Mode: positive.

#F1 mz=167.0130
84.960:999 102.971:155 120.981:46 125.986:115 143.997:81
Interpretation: Reads as inorganic or metal-containing ion. Estimated probability 0.80. RT 500 s.

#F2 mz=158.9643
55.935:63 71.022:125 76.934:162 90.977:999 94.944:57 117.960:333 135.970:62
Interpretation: Reads as inorganic or metal-containing ion. Estimated probability 0.80. RT 499 s.

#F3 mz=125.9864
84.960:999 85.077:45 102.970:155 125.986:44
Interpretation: Probably not a sample metabolite as such: calcium adduct ion, CaC3H4NO2+. Estimated probability 0.65. RT 502 s.

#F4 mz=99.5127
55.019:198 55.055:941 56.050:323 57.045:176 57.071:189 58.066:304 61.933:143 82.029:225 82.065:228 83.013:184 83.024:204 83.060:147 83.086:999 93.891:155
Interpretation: Formula: undetermined. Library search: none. RT 500 s.

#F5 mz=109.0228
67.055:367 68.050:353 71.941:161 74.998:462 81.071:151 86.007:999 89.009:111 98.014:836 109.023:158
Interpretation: Formula: undetermined. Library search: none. RT 496 s.

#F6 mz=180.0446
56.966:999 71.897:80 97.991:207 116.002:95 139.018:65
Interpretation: Probably not a sample metabolite as such: calcium adduct ion, CaC6H10N3O+. Estimated probability 0.90. RT 497 s.

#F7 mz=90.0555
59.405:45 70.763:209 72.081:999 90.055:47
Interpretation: The ion is C3H8NO2+. This scan alone may not settle the call. Much of the strong signal is not assigned to this ion. RT 494 s.

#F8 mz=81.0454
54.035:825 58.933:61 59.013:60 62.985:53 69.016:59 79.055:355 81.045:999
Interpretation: Losses from the precursor: HCN to 54.035. Small ions: 54.035 C3H4N+. Formula: undetermined. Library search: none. RT 502 s.

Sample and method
Acquired on: Q Exactive Plus
Study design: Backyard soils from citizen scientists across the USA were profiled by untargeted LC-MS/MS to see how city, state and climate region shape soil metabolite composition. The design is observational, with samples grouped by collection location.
Sample: method: C18 reverse phase, positive mode, Q Exactive Plus; extract: methanol/dichloromethane/ethyl acetate/acetonitrile 1:1:1:1; material: backyard soil; setting: city; state: OK
Study: Universtiy of Oklahoma USA soils 2019
